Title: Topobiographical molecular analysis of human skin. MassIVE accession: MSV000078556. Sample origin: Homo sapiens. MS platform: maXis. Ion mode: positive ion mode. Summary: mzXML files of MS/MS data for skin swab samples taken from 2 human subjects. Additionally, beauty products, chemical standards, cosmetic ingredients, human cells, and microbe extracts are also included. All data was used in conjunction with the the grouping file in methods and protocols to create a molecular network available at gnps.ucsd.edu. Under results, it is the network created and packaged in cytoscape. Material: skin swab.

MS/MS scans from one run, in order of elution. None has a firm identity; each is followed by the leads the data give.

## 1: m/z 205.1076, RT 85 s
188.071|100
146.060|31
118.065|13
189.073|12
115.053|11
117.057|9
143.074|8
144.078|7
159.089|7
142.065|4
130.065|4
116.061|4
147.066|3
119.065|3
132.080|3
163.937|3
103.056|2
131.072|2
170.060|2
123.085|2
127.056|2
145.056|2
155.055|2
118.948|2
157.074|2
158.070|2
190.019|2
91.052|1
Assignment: Reads as calcium adduct ion (CaC6H19N3O2+). This scan alone may not settle the call.

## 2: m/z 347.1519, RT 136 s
185.081|100 C9H13O4+ (C10H10O2 lost)
153.053|16 C8H9O3+ (C11H14O3 lost)
125.059|14 C7H9O2+
186.085|14
170.060|11
127.037|11 C6H7O3+
154.060|10
139.036|10
214.119|9
303.102|8
125.023|7 C6H5O3+
215.097|7
113.106|7
140.045|7
322.128|6
193.087|6
230.023|6
297.034|6
137.083|6
147.113|6
191.073|6
151.050|6
163.037|6 C9H7O3+ (C10H16O3 lost)
187.109|6 C13H15O+ (C6H8O5 lost)
205.127|6
245.091|6
345.101|6
110.036|5
Assignment: Best ion formula, uncertain: C19H23O6+. This scan alone may not settle the call.

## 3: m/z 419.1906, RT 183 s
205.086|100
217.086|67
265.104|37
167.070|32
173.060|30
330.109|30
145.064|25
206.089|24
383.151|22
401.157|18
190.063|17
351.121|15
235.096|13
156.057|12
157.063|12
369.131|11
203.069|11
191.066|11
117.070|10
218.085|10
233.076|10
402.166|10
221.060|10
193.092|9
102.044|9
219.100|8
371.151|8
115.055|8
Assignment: Reads as metal adduct ion.

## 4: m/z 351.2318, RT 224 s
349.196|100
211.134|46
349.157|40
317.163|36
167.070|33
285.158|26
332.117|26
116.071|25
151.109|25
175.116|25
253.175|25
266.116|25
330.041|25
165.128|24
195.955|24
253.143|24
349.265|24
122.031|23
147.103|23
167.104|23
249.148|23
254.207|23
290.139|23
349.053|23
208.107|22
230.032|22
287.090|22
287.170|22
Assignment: Best ion formula, uncertain: C22H32NaO2+. This ion alone may not settle the call.

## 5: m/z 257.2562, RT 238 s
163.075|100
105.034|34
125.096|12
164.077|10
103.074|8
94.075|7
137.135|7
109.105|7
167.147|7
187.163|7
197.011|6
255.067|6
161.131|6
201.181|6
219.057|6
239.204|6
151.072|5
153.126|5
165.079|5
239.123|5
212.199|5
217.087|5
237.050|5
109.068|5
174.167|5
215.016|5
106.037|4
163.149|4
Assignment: Best ion formula, uncertain: C15H33N2O+. This scan alone may not settle the call. Much of the strong signal is not assigned to this ion.

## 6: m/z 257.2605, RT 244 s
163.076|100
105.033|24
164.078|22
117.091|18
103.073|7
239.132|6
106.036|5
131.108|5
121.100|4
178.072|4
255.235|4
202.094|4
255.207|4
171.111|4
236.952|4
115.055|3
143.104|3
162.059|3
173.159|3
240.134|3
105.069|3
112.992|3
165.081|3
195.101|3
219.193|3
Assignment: Best ion formula, uncertain: C15H33N2O+. This scan alone may not settle the call. Much of the strong signal is not assigned to this ion.

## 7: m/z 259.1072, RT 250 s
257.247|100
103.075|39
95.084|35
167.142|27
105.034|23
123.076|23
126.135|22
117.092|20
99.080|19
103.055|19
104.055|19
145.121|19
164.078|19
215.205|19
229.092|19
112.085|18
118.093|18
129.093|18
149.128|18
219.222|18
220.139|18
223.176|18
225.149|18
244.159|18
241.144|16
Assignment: Best ion formula, uncertain: C12H16N2NaO3+. This ion alone may not settle the call.

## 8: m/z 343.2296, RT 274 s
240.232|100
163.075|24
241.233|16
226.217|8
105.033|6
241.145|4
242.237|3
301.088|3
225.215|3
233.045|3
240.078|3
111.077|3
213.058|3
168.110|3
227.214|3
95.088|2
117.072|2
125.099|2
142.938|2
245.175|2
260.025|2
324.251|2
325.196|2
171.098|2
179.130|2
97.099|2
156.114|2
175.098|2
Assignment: Best ion formula, uncertain: C22H31O3+. This scan alone may not settle the call. Much of the strong signal is not assigned to this ion.

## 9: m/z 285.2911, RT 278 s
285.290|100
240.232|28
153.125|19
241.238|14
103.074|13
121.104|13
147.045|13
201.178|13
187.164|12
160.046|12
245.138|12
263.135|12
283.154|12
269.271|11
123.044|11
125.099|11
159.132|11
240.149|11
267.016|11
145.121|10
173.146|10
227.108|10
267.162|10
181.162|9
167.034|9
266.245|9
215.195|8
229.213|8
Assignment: Best ion formula, uncertain: C17H37N2O+. This scan alone may not settle the call. Much of the strong signal is not assigned to this ion.

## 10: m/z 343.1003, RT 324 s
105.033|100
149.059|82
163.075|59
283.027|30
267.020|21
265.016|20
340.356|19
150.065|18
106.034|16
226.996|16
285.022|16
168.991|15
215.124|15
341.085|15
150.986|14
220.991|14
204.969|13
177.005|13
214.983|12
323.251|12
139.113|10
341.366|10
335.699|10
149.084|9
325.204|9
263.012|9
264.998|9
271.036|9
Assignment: Reads as calcium adduct ion (CaC18H23O2S+).

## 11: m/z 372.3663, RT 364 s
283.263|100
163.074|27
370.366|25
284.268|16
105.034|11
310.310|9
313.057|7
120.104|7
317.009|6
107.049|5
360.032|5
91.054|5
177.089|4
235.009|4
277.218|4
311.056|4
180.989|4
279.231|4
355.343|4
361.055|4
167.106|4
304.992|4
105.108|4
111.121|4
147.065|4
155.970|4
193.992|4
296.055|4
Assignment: Best ion formula, uncertain: C22H47N2O2+. The selected precursor is its M+1 isotope peak.

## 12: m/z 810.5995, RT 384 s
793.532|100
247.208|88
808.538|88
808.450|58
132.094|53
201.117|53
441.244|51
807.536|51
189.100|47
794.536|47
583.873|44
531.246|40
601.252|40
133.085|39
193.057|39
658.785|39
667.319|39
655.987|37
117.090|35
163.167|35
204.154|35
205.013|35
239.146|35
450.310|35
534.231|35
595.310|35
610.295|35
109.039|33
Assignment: Best ion formula, uncertain: C46H85NO8P+.

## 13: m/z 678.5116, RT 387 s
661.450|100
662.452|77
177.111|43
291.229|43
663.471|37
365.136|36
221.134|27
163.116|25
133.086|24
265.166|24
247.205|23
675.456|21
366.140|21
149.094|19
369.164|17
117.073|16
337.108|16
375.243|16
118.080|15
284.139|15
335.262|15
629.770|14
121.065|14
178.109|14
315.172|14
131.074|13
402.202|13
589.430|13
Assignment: Best ion formula, uncertain: C36H73NO8P+. This scan alone may not settle the call.

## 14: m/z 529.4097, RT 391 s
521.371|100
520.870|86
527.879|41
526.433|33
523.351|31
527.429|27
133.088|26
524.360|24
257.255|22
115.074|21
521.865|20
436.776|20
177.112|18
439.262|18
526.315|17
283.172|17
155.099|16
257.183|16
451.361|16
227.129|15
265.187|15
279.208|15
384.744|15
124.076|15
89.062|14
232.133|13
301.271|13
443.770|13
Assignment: Best ion formula, uncertain: C30H57O7+. This ion alone may not settle the call.

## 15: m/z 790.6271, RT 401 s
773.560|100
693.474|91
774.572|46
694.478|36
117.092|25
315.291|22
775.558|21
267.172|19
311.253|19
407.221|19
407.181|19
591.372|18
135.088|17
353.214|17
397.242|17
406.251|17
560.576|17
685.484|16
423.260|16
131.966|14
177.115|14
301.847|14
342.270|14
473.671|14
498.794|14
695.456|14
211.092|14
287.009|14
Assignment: Best ion formula, uncertain: C44H89NO8P+. This scan alone may not settle the call.

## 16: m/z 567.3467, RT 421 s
487.360|100
488.364|29
567.354|9
133.086|8 C6H13O3+
553.436|8
465.378|7
371.226|6 C16H35O9+ (C13H17Na lost)
489.358|6 C28H50NaO5+ (CH2O4 lost)
155.099|5
243.035|5
265.167|5
159.119|5
193.123|5 C12H17O2+
554.314|5
415.328|4
529.380|4
189.045|4
201.168|4
245.179|4
366.143|4
380.230|4
443.347|4 C27H48NaO3+ (C2H4O6 lost)
474.394|4
489.139|4
564.844|4
552.357|4
466.378|3
565.366|3
Assignment: Best ion formula, uncertain: C29H52NaO9+. This ion alone may not settle the call.

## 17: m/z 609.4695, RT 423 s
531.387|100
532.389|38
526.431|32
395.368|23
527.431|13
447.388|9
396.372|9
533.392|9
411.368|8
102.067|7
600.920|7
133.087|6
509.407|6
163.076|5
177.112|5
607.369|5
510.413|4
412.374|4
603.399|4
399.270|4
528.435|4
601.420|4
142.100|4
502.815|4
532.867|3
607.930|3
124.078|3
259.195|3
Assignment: Best ion formula, uncertain: C34H66NaO7+. This ion alone may not settle the call. Much of the strong signal is not assigned to this ion.

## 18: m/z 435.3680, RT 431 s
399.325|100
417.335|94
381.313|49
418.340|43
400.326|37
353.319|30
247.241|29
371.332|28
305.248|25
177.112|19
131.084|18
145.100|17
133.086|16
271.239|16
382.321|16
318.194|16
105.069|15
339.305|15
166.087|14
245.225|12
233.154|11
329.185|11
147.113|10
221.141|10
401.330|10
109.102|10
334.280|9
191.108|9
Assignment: Best ion formula, uncertain: C24H51O6+. This scan alone may not settle the call. Much of the strong signal is not assigned to this ion.

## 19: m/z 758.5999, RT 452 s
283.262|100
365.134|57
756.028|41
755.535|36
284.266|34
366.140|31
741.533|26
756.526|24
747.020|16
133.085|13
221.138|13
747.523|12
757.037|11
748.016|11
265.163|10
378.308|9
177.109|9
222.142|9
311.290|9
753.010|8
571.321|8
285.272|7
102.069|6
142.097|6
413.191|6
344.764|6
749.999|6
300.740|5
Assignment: Best ion formula, uncertain: C43H85NO7P+. This scan alone may not settle the call.
